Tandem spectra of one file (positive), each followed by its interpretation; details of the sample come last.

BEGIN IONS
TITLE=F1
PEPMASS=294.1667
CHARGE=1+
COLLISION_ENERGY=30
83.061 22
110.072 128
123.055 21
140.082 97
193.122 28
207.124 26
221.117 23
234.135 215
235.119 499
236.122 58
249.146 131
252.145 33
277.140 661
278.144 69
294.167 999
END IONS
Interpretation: Likely formula C12H19N7O2 ([M+H]+, ion C12H20N7O2+). (p = 0.81). RT = 1076 s.
Possible structures for C12H19N7O2 [M+H]+ (probability): N=C(N)NCCCC1NC(=O)C(Cc2cnc[nH]2)NC1=O (in silico) (20%); other (80%)
Assigned peaks: 110.072: C5H8N3+; 140.082: C6H10N3O+; 234.135: C11H16N5O+; 235.119: C11H15N4O2+; 249.146: C11H17N6O+; 252.145: C11H18N5O2+; 277.140: C12H17N6O2+; 294.167: C12H20N7O2+ (precursor)

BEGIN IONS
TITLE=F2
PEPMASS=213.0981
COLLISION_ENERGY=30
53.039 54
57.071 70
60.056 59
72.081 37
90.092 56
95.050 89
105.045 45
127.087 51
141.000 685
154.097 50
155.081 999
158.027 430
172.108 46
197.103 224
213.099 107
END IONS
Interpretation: Tentative composition C7H18NO4S+. What was isolated is the M+1 isotope of that ion. RT = 1095 s

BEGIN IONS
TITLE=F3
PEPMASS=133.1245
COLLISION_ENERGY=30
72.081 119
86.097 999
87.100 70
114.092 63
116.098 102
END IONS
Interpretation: The ion is C6H15N2O+. Likely class: Carboxylic acids and derivatives. What was isolated is the M+2 isotope of that ion. (p = 0.96). RT = 1094 s

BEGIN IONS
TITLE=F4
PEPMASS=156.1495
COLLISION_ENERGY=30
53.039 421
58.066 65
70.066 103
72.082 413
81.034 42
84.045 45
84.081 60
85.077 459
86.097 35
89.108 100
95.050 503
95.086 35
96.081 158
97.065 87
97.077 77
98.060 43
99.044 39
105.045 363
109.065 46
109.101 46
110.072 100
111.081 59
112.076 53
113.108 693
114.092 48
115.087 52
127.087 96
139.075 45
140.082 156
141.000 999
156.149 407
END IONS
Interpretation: Tentative composition C8H18N3+. (p = 0.80). RT = 1080 s.
Assigned peaks: 53.039: C4H5+; 58.066: C3H8N+; 70.066: C4H8N+; 72.082: C4H10N+; 84.081: C5H10N+; 85.077: C4H9N2+; 89.108: C4H13N2+; 96.081: C6H10N+; 97.077: C5H9N2+; 113.108: C6H13N2+; 156.149: C8H18N3+ (precursor)

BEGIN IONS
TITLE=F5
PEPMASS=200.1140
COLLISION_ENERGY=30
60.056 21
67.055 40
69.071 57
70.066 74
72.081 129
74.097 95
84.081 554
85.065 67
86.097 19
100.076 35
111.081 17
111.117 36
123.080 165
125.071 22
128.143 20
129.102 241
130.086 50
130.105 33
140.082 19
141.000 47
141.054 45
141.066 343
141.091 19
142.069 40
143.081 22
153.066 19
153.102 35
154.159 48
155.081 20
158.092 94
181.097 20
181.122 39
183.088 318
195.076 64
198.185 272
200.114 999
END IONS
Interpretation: Likely formula C7H13N5O2 ([M+H]+, ion C7H14N5O2+). (p = 0.76) The spectrum may be mixed. RT = 1093 s.
Assigned peaks: 70.066: C4H8N+; 72.081: C4H10N+; 74.097: C4H12N+; 84.081: C5H10N+; 100.076: C5H10NO+; 129.102: C6H13N2O+; 141.066: C6H9N2O2+; 158.092: C6H12N3O2+; 183.088: C7H11N4O2+; 200.114: C7H14N5O2+ (precursor)

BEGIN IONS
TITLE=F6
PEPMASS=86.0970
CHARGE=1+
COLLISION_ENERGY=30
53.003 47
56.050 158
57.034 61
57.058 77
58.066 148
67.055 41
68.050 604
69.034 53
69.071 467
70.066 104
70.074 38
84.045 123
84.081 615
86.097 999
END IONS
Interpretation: Likely formula C5H11N ([M+H]+, ion C5H12N+). RT = 1089 s

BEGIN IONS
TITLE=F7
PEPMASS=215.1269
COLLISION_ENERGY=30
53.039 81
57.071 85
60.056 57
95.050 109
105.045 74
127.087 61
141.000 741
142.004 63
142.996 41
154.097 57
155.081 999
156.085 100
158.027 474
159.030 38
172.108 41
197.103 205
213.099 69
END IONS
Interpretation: Fragments with one fitting formula: 154.097 C7H12N3O+, 105.045 C6H5N2+, 95.050 C6H7O+, 57.071 C4H9+, 53.039 C4H5+. The spectrum may be mixed. RT = 1087 s

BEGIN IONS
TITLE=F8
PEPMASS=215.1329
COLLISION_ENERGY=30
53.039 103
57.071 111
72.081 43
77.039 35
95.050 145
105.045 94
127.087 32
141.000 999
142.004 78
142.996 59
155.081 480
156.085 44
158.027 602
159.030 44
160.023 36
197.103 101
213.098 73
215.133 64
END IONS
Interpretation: Fragments with one fitting formula: 57.071 C4H9+, 53.039 C4H5+. The spectrum may be mixed. RT = 1078 s

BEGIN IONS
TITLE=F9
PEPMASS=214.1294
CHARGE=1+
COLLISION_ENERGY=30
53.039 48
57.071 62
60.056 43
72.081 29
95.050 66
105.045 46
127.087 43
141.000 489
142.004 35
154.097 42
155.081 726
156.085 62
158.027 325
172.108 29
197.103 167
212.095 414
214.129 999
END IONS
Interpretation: Tentative composition C8H16N5O2+. The call may need more than this one scan. RT = 1099 s

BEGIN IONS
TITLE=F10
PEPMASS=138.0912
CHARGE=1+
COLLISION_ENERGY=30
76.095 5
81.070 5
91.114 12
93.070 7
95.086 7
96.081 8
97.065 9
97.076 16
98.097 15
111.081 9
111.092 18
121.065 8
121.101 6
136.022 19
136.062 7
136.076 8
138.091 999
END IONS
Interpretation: The ion is C8H12NO+. RT = 1101 s

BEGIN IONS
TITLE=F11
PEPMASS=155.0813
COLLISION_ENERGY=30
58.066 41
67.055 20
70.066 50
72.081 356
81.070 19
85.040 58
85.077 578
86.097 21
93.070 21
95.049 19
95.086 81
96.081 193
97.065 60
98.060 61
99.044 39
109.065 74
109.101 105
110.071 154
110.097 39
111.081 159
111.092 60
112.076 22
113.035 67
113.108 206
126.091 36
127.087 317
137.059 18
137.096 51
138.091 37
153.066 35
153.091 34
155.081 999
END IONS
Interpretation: Likely formula C7H10N2O2 ([M+H]+, ion C7H11N2O2+). (p = 0.78). RT = 1097 s.
Assigned peaks: 58.066: C3H8N+; 70.066: C4H8N+; 72.081: C4H10N+; 85.040: C3H5N2O+; 85.077: C4H9N2+; 96.081: C6H10N+; 97.065: C6H9O+; 98.060: C5H8NO+; 99.044: C5H7O2+; 111.092: C6H11N2+; 113.035: C4H5N2O2+; 127.087: C6H11N2O+; 155.081: C7H11N2O2+ (precursor)

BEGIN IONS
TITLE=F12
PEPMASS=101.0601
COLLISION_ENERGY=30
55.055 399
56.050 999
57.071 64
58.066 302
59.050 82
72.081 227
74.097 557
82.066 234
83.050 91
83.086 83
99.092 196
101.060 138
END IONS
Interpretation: Likely formula C5H8O2 ([M+H]+, ion C5H9O2+). RT = 1084 s

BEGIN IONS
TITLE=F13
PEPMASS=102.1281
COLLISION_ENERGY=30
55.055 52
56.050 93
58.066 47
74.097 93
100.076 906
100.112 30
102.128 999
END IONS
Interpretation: Tentative composition C6H16N+. RT = 1091 s

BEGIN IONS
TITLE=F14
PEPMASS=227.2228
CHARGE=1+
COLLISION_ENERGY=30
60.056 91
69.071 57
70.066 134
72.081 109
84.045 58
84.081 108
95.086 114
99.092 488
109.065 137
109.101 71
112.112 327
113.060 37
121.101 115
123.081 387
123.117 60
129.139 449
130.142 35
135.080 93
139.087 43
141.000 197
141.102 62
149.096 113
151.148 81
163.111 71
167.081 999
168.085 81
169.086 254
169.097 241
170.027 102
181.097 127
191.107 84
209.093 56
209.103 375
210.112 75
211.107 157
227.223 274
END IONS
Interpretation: Tentative composition C12H27N4+. The call may need more than this one scan. The spectrum may be mixed. RT = 1094 s

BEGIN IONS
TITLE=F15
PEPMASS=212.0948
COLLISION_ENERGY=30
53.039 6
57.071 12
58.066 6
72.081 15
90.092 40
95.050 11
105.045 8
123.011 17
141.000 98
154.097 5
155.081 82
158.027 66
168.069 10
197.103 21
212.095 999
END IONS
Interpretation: Tentative composition C7H18NO4S+. RT = 1099 s

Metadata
Species: Mus musculus gut microbiota
Acquired on: Thermo Q Exactive Orbitrap
Dose: 4 g/L
Method: HILIC positive mode
Treatment: 13C-cellulose
Time: 24 h
Material: culture medium of fecal microbiota
This injection: matrix: Media
Data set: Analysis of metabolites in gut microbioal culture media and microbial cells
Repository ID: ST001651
